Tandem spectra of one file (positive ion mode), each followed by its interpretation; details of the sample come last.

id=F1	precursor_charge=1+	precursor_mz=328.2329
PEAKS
  89.0598 | 100.00 (C4H9O2+)
  283.1752 | 88.62 (C12H27O7+ (loss of C2H7N))
  133.0862 | 76.07 (C6H13O3+)
  210.1129 | 15.98
  116.0711 | 15.55
  74.0604 | 14.07
  177.1130 | 13.00 (C8H17O4+)
  284.1798 | 9.58
  70.0656 | 9.16
  73.0287 | 8.78 (C3H5O2+)
  90.0632 | 7.65
  101.0599 | 7.51 (C5H9O2+)
  86.0966 | 7.07
  212.1040 | 6.88
  264.8735 | 6.54
  87.0442 | 6.35 (C4H7O2+)
  81.0338 | 6.07 (C5H5O+)
  184.0979 | 5.87
  166.0863 | 5.84 (C9H12NO2+)
  56.0500 | 5.71
  284.1283 | 5.09
  239.1493 | 5.05 (C10H23O6+ (loss of C4H11NO))
  187.1457 | 4.90
  195.1241 | 4.71
  138.0924 | 4.36
  84.0810 | 4.28
Assignment: Tentatively CCOCCOCCOCCOCCOCCOCCO (C14H30O7, [M+NH4]+). Likely class: Organooxygen compounds. Elutes at 108 s.
Candidates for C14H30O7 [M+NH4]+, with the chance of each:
- CCOCCOCCOCCOCCOCCOCCO: 0.58
- other: 0.42

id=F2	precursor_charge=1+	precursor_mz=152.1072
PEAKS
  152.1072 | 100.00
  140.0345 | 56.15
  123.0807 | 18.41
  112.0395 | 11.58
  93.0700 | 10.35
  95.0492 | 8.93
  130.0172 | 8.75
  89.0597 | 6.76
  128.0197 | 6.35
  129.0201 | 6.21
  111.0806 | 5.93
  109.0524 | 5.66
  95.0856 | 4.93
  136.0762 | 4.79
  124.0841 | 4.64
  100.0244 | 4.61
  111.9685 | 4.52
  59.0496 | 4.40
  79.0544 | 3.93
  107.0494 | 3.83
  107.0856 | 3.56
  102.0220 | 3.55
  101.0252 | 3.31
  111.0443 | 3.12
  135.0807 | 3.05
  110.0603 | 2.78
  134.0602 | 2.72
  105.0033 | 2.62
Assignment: Likely formula C9H13NO ([M+H]+, ion C9H14NO+). Elutes at 108 s.

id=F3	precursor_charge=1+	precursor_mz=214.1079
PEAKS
  169.0974 | 100.00
  164.0706 | 64.06 (C9H10NO2+ (loss of CH6O2))
  197.0926 | 56.64
  214.1077 | 52.59 (C10H16NO4+ precursor)
  182.0816 | 44.17 (C9H12NO3+ (loss of CH4O))
  136.0761 | 40.97 (C8H10NO+ (loss of C2H6O3))
  153.1024 | 23.18
  153.0913 | 21.26 (C9H13O2+ (loss of CH3NO2))
  196.0973 | 21.00 (C10H14NO3+ (loss of H2O))
  154.0865 | 20.67 (C8H12NO2+ (loss of C2H4O2))
  125.0963 | 15.73 (C8H13O+ (loss of C2H3NO3))
  86.0602 | 15.44 (C4H8NO+)
  82.0653 | 14.65 (C5H8N+)
  181.0862 | 13.59
  99.0442 | 12.99 (C5H7O2+)
  137.0602 | 12.70 (C8H9O2+ (loss of C2H7NO2))
  141.1025 | 12.21
  168.0477 | 11.40
  95.0492 | 11.09 (C6H7O+)
  122.0603 | 10.52 (C7H8NO+ (loss of C3H8O3))
  141.0549 | 10.33 (C7H9O3+ (loss of C3H7NO))
  151.0755 | 10.02 (C9H11O2+ (loss of CH5NO2))
  72.0811 | 8.88 (C4H10N+)
  70.0655 | 8.65 (C4H8N+)
  100.0758 | 8.37 (C5H10NO+)
  109.0651 | 8.34 (C7H9O+)
  168.1022 | 7.70 (C9H14NO2+ (loss of CH2O2))
  93.0700 | 7.57 (C7H9+)
Assignment: Composition C10H16NO4+; not identified further. Elutes at 109 s.

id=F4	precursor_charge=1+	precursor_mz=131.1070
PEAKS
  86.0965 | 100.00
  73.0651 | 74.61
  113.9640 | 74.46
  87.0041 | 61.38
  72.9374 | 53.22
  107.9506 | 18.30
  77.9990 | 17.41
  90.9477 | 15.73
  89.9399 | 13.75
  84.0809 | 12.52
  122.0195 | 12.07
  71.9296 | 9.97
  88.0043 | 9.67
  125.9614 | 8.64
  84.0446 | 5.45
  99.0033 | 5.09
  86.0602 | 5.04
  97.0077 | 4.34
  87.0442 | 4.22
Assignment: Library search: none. Formula: undetermined. Low-mass fragments fit 86.0965 C5H12N+, 86.0602 C4H8NO+, 84.0809 C5H10N+, 73.0651 C4H9O+. Often a marker: 86.0965 (leucine or isoleucine immonium); isomers are possible. Elutes at 107 s.

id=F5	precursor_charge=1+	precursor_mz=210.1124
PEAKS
  149.0599 | 100.00 (C9H9O2+ (loss of C2H7NO))
  168.0657 | 69.24 (C8H10NO3+ (loss of C3H6))
  105.0337 | 64.16 (C7H5O+)
  193.0977 | 44.07
  210.1130 | 43.77 (C11H16NO3+ precursor)
  193.1342 | 38.35
  122.0604 | 28.15 (C7H8NO+ (loss of C4H8O2))
  193.9306 | 27.93
  164.1074 | 23.71 (C10H14NO+ (loss of CH2O2))
  187.9170 | 20.31
  165.1023 | 16.46
  87.0443 | 15.87 (C4H7O2+)
  125.0712 | 13.89
  123.0806 | 12.57 (C8H11O+ (loss of C3H5NO2))
  192.1021 | 11.97 (C11H14NO2+ (loss of H2O))
  163.0585 | 10.85
  151.0756 | 10.40 (C9H11O2+ (loss of C2H5NO))
  89.0597 | 9.70
  113.9638 | 9.67
  193.0860 | 9.50 (C11H13O3+ (loss of NH3))
  194.0815 | 9.48 (C10H12NO3+ (loss of CH4))
  169.0691 | 8.58
  110.0603 | 8.06 (C6H8NO+)
  133.1014 | 7.73 (C10H13+ (loss of CH3NO3))
  99.0441 | 7.71 (C5H7O2+)
  101.0598 | 7.71 (C5H9O2+)
  147.0919 | 7.68
  151.1119 | 7.54 (C10H15O+ (loss of CHNO2))
Assignment: Likely formula C11H15NO3 ([M+H]+, ion C11H16NO3+). Elutes at 112 s.

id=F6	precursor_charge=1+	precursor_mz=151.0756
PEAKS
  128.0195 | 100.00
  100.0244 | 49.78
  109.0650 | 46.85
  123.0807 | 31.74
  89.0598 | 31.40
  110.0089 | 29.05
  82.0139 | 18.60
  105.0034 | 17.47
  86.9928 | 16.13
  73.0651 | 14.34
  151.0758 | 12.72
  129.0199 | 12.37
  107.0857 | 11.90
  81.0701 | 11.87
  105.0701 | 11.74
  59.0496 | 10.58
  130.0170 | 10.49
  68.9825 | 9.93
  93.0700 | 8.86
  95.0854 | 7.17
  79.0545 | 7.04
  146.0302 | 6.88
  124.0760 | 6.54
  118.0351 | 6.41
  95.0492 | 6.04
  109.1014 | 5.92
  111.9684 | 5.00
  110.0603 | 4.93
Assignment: Composition C9H11O2+; not identified further. Much of the strong signal is not assigned to this ion. Elutes at 113 s.

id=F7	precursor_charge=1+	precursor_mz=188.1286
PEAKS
  74.0239 | 100.00 (C2H4NO2+)
  123.0807 | 35.84 (C8H11O+ (loss of CH7NO2))
  115.1119 | 35.69 (C7H15O+ (loss of C2H3NO2))
  142.1230 | 32.20 (C8H16NO+ (loss of CH2O2))
  99.0805 | 27.37 (C6H11O+ (loss of C3H7NO2))
  71.0858 | 19.78 (C5H11+)
  97.1013 | 19.08 (C7H13+ (loss of C2H5NO3))
  151.0756 | 12.52
  95.0856 | 12.03 (C7H11+ (loss of C2H7NO3))
  124.0841 | 9.83
  81.0700 | 8.20 (C6H9+)
  55.0548 | 8.00 (C4H7+)
  105.0700 | 4.99 (C8H9+ (loss of CH9NO3))
  79.0545 | 4.87 (C6H7+)
  152.0787 | 4.10
Assignment: Tentatively 2-amino-4-oxononanoic acid, CCCCCC(=O)CC(N)C(=O)O (C9H17NO3, [M+H]+). Likely class: Carboxylic acids and derivatives. Elutes at 109 s.
Candidates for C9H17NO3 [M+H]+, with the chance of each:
- 2-amino-4-oxononanoic acid, CCCCCC(=O)CC(N)C(=O)O: 0.70
- other: 0.30

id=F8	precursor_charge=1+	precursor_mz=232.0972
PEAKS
  232.0970 | 100.00 (C13H14NO3+ precursor)
  179.1071 | 21.18
  148.0609 | 15.50
  130.0504 | 13.46 (C5H8NO3+)
  102.0552 | 11.91 (C4H8NO2+)
  69.0702 | 8.91 (C5H9+)
  197.0815 | 8.89
  100.0757 | 8.80 (C5H10NO+)
  84.0445 | 8.01 (C4H6NO+)
  70.0654 | 7.92 (C4H8N+)
  86.0965 | 7.36
  74.0603 | 7.22 (C3H8NO+)
  153.0912 | 6.59
  99.0440 | 5.97 (C5H7O2+)
  155.0703 | 5.86 (C8H11O3+ (loss of C5H3N))
  72.0811 | 5.69
  191.9355 | 5.64
  158.1177 | 5.11
  112.9670 | 4.47
  151.0758 | 4.35 (C9H11O2+ (loss of C4H3NO))
  81.0336 | 4.20 (C5H5O+)
  71.0494 | 3.86 (C4H7O+)
  111.0442 | 3.57 (C6H7O2+)
  95.0857 | 3.35 (C7H11+)
  161.0960 | 3.31 (C11H13O+ (loss of C2HNO2))
  132.1022 | 3.22
  97.0649 | 3.16 (C6H9O+)
  173.0962 | 3.14 (C12H13O+ (loss of CHNO2))
Assignment: Best ion formula, uncertain: C13H14NO3+. A better scan would help confirm this. Elutes at 107 s.

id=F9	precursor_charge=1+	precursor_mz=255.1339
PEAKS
  255.1335 | 100.00 (C12H19N2O4+ precursor)
  167.0857 | 96.88
  227.1755 | 90.38
  89.0597 | 58.74 (C4H9O2+)
  219.1130 | 52.05 (C12H15N2O2+ (loss of 2 H2O))
  237.1227 | 48.85
  191.1183 | 45.14 (C11H15N2O+ (loss of CH2O2 + H2O))
  158.1175 | 44.63 (C8H16NO2+ (loss of C4H3NO2))
  239.1492 | 44.60
  209.1286 | 40.41 (C11H17N2O2+ (loss of CH2O2))
  140.0712 | 32.96 (C7H10NO2+)
  82.0653 | 29.15 (C5H8N+)
  87.0442 | 26.64 (C4H7O2+)
  133.0863 | 26.42 (C6H13O3+)
  238.1075 | 23.93 (C12H16NO4+ (loss of NH3))
  101.0598 | 23.73 (C5H9O2+)
  112.0760 | 21.79 (C6H10NO+)
  55.0548 | 17.41 (C4H7+)
  70.0654 | 16.39 (C4H8N+)
  139.0868 | 14.10 (C7H11N2O+)
  210.0761 | 13.53 (C10H12NO4+ (loss of C2H7N))
  210.1131 | 12.55 (C11H16NO3+ (loss of CH3NO))
  135.0807 | 12.54 (C9H11O+)
  239.0660 | 12.07
  83.0494 | 11.63 (C5H7O+)
  239.0909 | 11.43
  210.1317 | 11.07
  69.0702 | 11.06 (C5H9+)
Assignment: Likely formula C12H18N2O4 ([M+H]+, ion C12H19N2O4+). Elutes at 114 s.

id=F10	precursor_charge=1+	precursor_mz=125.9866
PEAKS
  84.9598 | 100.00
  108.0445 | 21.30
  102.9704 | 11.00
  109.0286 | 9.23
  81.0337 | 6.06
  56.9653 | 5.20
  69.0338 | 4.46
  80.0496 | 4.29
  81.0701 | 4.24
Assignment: Reads as calcium adduct ion (CaC3H4NO2+). Elutes at 112 s.

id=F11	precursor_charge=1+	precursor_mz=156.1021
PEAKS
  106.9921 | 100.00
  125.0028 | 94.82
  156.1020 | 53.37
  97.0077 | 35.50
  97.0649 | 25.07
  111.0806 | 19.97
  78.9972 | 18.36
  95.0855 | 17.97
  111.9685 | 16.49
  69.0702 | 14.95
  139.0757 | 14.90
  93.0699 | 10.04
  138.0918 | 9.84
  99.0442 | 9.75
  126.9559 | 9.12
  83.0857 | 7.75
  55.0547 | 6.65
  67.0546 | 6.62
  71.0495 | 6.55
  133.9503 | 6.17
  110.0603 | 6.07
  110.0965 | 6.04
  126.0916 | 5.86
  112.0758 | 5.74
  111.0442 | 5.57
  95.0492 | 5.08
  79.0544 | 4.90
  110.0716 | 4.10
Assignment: Composition C8H14NO2+; not identified further. Much of the strong signal is not assigned to this ion. Elutes at 109 s.

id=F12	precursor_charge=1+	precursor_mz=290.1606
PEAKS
  130.0503 | 100.00 (C5H8NO3+)
  176.0557 | 54.35 (C6H10NO5+)
  268.8911 | 41.87
  132.0294 | 19.60 (C4H6NO4+)
  250.8808 | 17.18
  170.9144 | 14.60
  100.0759 | 14.51 (C5H10NO+)
  193.9307 | 12.32
  131.0536 | 12.20
  86.0238 | 11.82 (C3H4NO2+)
  188.9252 | 11.53
  101.0600 | 11.48 (C5H9O2+)
  70.0656 | 10.00 (C4H8N+)
  116.0712 | 9.59 (C5H10NO2+)
  199.0910 | 8.65
  227.1292 | 8.35
  272.0916 | 8.06
  139.0394 | 7.68 (C7H7O3+)
  290.1623 | 7.67 (C13H24NO6+ precursor)
  245.0959 | 7.45
  84.0446 | 6.84 (C4H6NO+)
  99.0443 | 6.67 (C5H7O2+)
  273.1227 | 6.27
  114.0191 | 6.26 (C4H4NO3+)
  180.0660 | 6.26
  72.0811 | 6.25 (C4H10N+)
  123.0445 | 6.13 (C7H7O2+)
  130.0867 | 6.07 (C6H12NO2+)
Assignment: Best ion formula, uncertain: C13H24NO6+. Elutes at 107 s.

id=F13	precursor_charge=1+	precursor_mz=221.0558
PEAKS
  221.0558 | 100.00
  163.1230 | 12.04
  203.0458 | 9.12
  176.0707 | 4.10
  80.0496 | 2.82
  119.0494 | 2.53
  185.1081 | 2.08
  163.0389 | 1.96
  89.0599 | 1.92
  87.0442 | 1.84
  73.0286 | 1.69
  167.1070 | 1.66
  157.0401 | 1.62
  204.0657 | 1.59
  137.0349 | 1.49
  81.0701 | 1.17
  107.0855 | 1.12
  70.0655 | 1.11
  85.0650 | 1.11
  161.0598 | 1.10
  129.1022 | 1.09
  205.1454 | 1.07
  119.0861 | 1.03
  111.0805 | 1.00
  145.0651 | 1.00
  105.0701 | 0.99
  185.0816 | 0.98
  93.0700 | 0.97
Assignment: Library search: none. Formula: undetermined. Losses from the precursor: H2O to 203.0458, CH2O2 + H2O to 157.0401. Low-mass fragments fit 111.0805 C7H11O+, 107.0855 C8H11+, 93.0700 C7H9+, 89.0599 C4H9O2+, 87.0442 C4H7O2+, 85.0650 C5H9O+, 81.0701 C6H9+, 80.0496 C5H6N+, 73.0286 C3H5O2+. Often a marker: 89.0599 (polyethylene glycol unit); isomers are possible. Elutes at 110 s.

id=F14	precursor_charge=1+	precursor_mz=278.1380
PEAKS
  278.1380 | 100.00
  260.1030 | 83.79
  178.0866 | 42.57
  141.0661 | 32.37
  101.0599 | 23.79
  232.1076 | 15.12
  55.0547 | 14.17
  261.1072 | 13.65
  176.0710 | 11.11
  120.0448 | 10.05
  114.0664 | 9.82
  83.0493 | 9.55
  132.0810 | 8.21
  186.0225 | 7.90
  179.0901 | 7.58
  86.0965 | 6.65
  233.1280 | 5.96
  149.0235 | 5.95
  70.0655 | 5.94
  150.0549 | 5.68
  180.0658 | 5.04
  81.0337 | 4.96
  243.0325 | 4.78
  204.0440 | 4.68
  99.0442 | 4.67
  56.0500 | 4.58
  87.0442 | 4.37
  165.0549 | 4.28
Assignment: Best ion formula, uncertain: C15H20NO4+. A better scan would help confirm this. Elutes at 110 s.

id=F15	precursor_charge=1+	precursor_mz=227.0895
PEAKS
  210.1128 | 100.00
  167.0705 | 78.81 (C9H11O3+ (loss of H5NaO2))
  227.0896 | 36.23 (C9H16NaO5+ precursor)
  101.0599 | 22.52 (C5H9O2+)
  109.1013 | 19.38 (C8H13+)
  105.0701 | 17.48 (C8H9+)
  123.0807 | 17.32 (C8H11O+)
  165.0911 | 15.86
  126.0552 | 15.49
  183.1022 | 15.41
  151.1119 | 15.16
  83.0492 | 13.27 (C5H7O+)
  85.0648 | 12.66 (C5H9O+)
  110.0602 | 12.62
  149.0598 | 12.36 (C9H9O2+ (loss of H7NaO3))
  182.0815 | 10.50
  191.1071 | 10.19
  93.0700 | 10.06 (C7H9+)
  149.0964 | 9.40
  55.0547 | 9.33 (C4H7+)
  100.0757 | 9.26
  209.1178 | 8.00
  164.1073 | 7.86
  182.1180 | 7.80
  99.0442 | 7.14 (C5H7O2+)
  184.0972 | 6.99
  71.0495 | 6.82 (C4H7O+)
  109.0650 | 6.81 (C7H9O+)
Assignment: Likely formula C9H16O5 ([M+Na]+, ion C9H16NaO5+). Another ion of the same compound would help confirm this. Elutes at 108 s.

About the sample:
Source: Homo sapiens
Instrument: Q Exactive
Study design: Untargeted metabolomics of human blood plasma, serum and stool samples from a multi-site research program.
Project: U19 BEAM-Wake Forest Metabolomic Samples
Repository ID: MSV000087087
